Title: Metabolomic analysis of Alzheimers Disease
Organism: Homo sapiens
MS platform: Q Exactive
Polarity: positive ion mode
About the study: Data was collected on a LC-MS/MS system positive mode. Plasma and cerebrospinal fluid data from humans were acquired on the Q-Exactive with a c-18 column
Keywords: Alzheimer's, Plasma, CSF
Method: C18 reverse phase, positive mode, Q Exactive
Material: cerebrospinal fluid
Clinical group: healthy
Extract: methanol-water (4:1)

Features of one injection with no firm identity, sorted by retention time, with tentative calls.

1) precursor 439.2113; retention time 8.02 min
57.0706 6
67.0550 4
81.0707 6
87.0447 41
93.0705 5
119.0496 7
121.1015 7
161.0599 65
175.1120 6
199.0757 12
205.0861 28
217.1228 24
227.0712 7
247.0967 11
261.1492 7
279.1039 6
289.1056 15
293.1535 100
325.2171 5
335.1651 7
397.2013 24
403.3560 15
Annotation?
Mass differences fit C2H2O to 397.2013, C6H10O4 to 293.1535. Low-mass fragments fit 93.0705 C7H9+, 87.0447 C4H7O2+, 81.0707 C6H9+, 57.0706 C4H9+.

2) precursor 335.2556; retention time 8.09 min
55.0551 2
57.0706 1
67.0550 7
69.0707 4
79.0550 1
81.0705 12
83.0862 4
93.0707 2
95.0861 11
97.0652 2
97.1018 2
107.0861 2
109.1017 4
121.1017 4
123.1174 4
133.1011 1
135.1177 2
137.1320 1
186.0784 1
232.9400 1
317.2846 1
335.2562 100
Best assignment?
Tentative composition C19H36NaO3+. Estimated probability 0.64.
Peak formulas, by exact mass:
  55.0551 C4H7+
  57.0706 C4H9+
  67.0550 C5H7+
  69.0707 C5H9+
  79.0550 C6H7+
  81.0705 C6H9+
  83.0862 C6H11+
  93.0707 C7H9+
  95.0861 C7H11+
  97.0652 C6H9O+
  97.1018 C7H13+
  107.0861 C8H11+
  109.1017 C8H13+
  133.1011 C10H13+
  135.1177 C10H15+
  335.2562 C19H36NaO3+ (precursor)

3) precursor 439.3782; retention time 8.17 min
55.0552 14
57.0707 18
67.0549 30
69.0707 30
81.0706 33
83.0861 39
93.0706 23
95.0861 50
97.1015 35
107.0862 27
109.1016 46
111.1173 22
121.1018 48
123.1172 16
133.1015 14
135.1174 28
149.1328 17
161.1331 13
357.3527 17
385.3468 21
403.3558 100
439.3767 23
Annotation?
The ion is C27H51O4+. Estimated probability 0.99.
Peak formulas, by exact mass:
  55.0552 C4H7+
  57.0707 C4H9+
  67.0549 C5H7+
  69.0707 C5H9+
  81.0706 C6H9+
  83.0861 C6H11+
  93.0706 C7H9+
  95.0861 C7H11+
  97.1015 C7H13+
  107.0862 C8H11+
  109.1016 C8H13+
  111.1173 C8H15+
  133.1015 C10H13+
  135.1174 C10H15+
  149.1328 C11H17+
  161.1331 C12H17+
  357.3527 C26H45+ (CH6O4 lost)
  385.3468 C27H45O+ (3 H2O lost)
  439.3767 C27H51O4+ (precursor)

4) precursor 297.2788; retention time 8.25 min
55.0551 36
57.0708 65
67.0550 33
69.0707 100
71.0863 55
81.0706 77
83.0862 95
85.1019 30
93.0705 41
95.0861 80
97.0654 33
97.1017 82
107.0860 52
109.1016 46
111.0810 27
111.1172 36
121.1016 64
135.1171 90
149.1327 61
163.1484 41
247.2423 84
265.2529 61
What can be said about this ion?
Tentatively the lipid FA 18:1 methyl ester (C19H36O2, [M+H]+). Estimated probability 0.65.
Peak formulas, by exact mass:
  55.0551 C4H7+
  57.0708 C4H9+
  67.0550 C5H7+
  69.0707 C5H9+
  71.0863 C5H11+
  81.0706 C6H9+
  83.0862 C6H11+
  85.1019 C6H13+
  93.0705 C7H9+
  95.0861 C7H11+
  97.0654 C6H9O+
  97.1017 C7H13+
  107.0860 C8H11+
  109.1016 C8H13+
  111.0810 C7H11O+
  111.1172 C8H15+
  135.1171 C10H15+
  149.1327 C11H17+
  163.1484 C12H19+
  247.2423 C18H31+ (CH6O2 lost)
  265.2529 C18H33O+ (CH4O lost)

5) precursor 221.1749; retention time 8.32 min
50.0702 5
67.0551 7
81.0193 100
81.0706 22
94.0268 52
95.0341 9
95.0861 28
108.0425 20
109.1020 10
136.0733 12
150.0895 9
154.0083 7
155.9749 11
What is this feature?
Unassigned.

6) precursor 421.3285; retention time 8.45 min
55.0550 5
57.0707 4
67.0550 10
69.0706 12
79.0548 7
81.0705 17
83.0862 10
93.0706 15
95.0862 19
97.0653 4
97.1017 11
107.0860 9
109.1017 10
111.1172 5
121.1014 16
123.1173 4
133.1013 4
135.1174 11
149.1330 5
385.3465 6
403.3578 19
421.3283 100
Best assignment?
Ion C24H46NaO4+, likely [M+Na]+ of C24H46O4; structure open. This ion alone may not settle the call. Estimated probability 0.92.
Peak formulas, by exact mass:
  55.0550 C4H7+
  57.0707 C4H9+
  67.0550 C5H7+
  69.0706 C5H9+
  79.0548 C6H7+
  81.0705 C6H9+
  83.0862 C6H11+
  93.0706 C7H9+
  95.0862 C7H11+
  97.0653 C6H9O+
  97.1017 C7H13+
  107.0860 C8H11+
  109.1017 C8H13+
  111.1172 C8H15+
  133.1013 C10H13+
  135.1174 C10H15+
  149.1330 C11H17+
  421.3283 C24H46NaO4+ (precursor)

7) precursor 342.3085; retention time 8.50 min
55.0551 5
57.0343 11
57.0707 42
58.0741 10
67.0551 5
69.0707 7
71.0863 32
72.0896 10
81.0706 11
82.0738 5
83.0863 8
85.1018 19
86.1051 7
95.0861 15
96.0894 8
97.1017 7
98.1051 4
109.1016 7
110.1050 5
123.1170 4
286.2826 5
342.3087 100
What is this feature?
Tentatively the lipid MG 18:0 (C21H42O4, [M+H-H2O]+). The selected precursor is its M+1 isotope peak. Estimated probability 0.58.

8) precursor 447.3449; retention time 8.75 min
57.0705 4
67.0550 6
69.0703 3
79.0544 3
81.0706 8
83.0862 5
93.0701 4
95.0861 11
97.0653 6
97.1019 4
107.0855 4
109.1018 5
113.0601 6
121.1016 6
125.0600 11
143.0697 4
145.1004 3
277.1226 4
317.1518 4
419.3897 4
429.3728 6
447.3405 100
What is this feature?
Low-mass fragments fit 125.0600 C7H9O2+, 113.0601 C6H9O2+, 109.1018 C8H13+, 107.0855 C8H11+, 97.1019 C7H13+, 97.0653 C6H9O+, 95.0861 C7H11+, 93.0701 C7H9+, 83.0862 C6H11+, 81.0706 C6H9+, 79.0544 C6H7+, 69.0703 C5H9+, 67.0550 C5H7+, 57.0705 C4H9+.

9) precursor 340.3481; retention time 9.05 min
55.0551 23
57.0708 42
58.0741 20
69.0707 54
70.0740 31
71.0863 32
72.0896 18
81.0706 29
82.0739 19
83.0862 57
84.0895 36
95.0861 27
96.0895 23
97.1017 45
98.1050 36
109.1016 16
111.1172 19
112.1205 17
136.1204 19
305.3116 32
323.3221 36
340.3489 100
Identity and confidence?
Mass differences fit NH3 to 323.3221, H2O + NH3 to 305.3116. Low-mass fragments fit 111.1172 C8H15+, 109.1016 C8H13+, 97.1017 C7H13+, 95.0861 C7H11+, 83.0862 C6H11+, 81.0706 C6H9+, 71.0863 C5H11+, 69.0707 C5H9+.

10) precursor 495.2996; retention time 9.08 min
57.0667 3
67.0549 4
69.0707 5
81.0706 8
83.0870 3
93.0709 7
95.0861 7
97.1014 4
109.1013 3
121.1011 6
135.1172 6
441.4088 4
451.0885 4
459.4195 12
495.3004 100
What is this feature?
Ion C29H45NaO3P+, likely [M+Na]+ of C29H45O3P; structure open. This ion alone may not settle the call. Estimated probability 0.88.
Peak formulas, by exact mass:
  67.0549 C5H7+
  69.0707 C5H9+
  81.0706 C6H9+
  93.0709 C7H9+
  95.0861 C7H11+
  97.1014 C7H13+
  109.1013 C8H13+
  135.1172 C10H15+
  495.3004 C29H45NaO3P+ (precursor)

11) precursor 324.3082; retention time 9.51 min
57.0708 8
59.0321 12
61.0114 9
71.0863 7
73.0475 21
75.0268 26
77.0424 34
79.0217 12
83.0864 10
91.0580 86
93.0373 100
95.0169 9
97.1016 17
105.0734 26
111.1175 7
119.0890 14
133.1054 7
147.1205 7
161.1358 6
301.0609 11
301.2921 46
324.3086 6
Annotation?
Low-mass fragments fit 111.1175 C8H15+, 97.1016 C7H13+, 83.0864 C6H11+, 71.0863 C5H11+.

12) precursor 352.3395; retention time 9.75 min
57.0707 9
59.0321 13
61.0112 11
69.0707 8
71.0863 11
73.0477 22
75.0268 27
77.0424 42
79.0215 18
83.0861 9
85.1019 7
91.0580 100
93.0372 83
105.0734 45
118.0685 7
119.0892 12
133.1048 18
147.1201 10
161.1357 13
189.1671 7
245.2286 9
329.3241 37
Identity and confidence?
Low-mass fragments fit 85.1019 C6H13+, 83.0861 C6H11+, 71.0863 C5H11+, 69.0707 C5H9+.

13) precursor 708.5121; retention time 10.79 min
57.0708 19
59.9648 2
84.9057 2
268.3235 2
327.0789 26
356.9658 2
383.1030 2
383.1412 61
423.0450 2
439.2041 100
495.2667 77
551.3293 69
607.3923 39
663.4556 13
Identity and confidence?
Mass differences fit C2H7N to 663.4556. Ranked ion formulas (unconfirmed): C44H71NO4P+ (79% of fragment height).

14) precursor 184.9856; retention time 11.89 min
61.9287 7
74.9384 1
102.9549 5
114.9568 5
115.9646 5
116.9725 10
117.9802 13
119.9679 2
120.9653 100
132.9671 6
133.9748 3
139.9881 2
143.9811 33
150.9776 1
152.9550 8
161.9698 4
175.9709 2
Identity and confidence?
Reads as inorganic or metal-containing ion. Estimated probability 0.80.
